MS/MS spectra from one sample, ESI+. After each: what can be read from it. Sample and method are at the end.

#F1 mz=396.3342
85.0995 8
89.0604 91 C4H9O2+
133.0860 51 C6H13O3+
134.0871 5
151.0960 24 C6H15O4+
177.1101 5
178.1150 4
195.1241 4
221.1413 7
239.1495 100
240.1534 4
273.2355 3
379.3051 42 C20H43O6+ loss of NH3
380.3090 4
Call: Likely formula C20H42O6 ([M+NH4]+, ion C20H46NO6+). Class: Organooxygen compounds. (p = 0.99). Eluted at 8.6 min.
Structure candidates for C20H42O6 [M+NH4]+, most likely first: 0.56 2-[2-[2-[2-(2-decoxyethoxy)ethoxy]ethoxy]ethoxy]ethanol, CCCCCCCCCCOCCOCCOCCOCCOCCO; 0.06 CCCCC(C)CCCCOCCOCCOCCOCCOCCO; 0.04 CCCCCC(CCC)COCCOCCOCCOCCOCCO; 0.34 not listed

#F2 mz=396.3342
85.0993 3
89.0590 85 C4H9O2+
100.1140 4
117.0674 10
133.0839 46
151.0943 6
177.0892 5
177.1102 37
239.1475 100 C10H23O6+
331.1489 7
338.8555 11
379.3022 17
380.3043 10
Call: Likely formula C20H42O6 ([M+NH4]+, ion C20H46NO6+). Class: Organooxygen compounds. A better scan would help confirm this. (p = 0.90). Eluted at 9.7 min.
Structure candidates for C20H42O6 [M+NH4]+, most likely first: 0.12 2-[2-[2-[2-(2-decoxyethoxy)ethoxy]ethoxy]ethoxy]ethanol, CCCCCCCCCCOCCOCCOCCOCCOCCO; 0.12 CCCCCCCCC(C)OCCOCCOCCOCCOCCO; 0.04 CCCCCCC(C)CCOCCOCCOCCOCCOCCO; 0.03 CCCCCCCC(CC)OCCOCCOCCOCCOCCO; 0.69 not listed

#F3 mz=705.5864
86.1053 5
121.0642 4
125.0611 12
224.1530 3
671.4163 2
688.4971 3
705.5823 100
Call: Best ion formula, uncertain: C42H82NaO4S+. This ion alone may not settle the call. Eluted at 10.0 min.

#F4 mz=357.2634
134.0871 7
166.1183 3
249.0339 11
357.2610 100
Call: Best ion formula, uncertain: C18H38NaO5+. This ion alone may not settle the call. Eluted at 10.6 min.

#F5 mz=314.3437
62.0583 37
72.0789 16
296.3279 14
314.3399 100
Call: Best ion formula, uncertain: C20H44NO+. Eluted at 11.2 min.

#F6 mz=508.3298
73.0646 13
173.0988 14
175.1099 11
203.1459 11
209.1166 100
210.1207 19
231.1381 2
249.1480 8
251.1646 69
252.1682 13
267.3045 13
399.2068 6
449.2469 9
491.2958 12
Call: Likely formula C28H42O7 ([M+NH4]+, ion C28H46NO7+). Eluted at 11.2 min.

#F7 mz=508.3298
73.0627 8
107.0499 6
135.0770 14
175.1075 10
201.1250 22
209.1167 100 C12H17O3+
251.1634 80 C15H23O3+
252.1632 6
281.1752 5 C16H25O4+
491.3160 9
Call: Likely formula C28H42O7 ([M+NH4]+, ion C28H46NO7+). A better scan would help confirm this. (p = 0.92). Eluted at 12.8 min.
Structure candidates for C28H42O7 [M+NH4]+, most likely first: 0.14 COCC(C)OCC(O)COc1ccc(C(C)(C)c2ccc(OCC(O)COC(C)C)cc2)cc1 (in silico); 0.86 not listed

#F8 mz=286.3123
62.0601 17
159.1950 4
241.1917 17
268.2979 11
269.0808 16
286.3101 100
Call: Likely formula C18H39NO ([M+H]+, ion C18H40NO+). Eluted at 13.4 min.

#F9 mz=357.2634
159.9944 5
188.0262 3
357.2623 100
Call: Best ion formula, uncertain: C18H38NaO5+. This ion alone may not settle the call. Eluted at 13.6 min.

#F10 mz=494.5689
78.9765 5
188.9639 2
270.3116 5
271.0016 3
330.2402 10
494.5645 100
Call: Best ion formula, uncertain: C34H72N+. Eluted at 13.8 min.

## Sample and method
Mass spectrometer: 6560 Q-TOF LC/MS
Study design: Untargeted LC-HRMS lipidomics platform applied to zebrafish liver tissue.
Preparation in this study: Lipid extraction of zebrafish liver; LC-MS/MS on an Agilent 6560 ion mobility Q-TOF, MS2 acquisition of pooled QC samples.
This injection: run type: pooled QC
Title: Lipidomics of zebrafish liver tissues
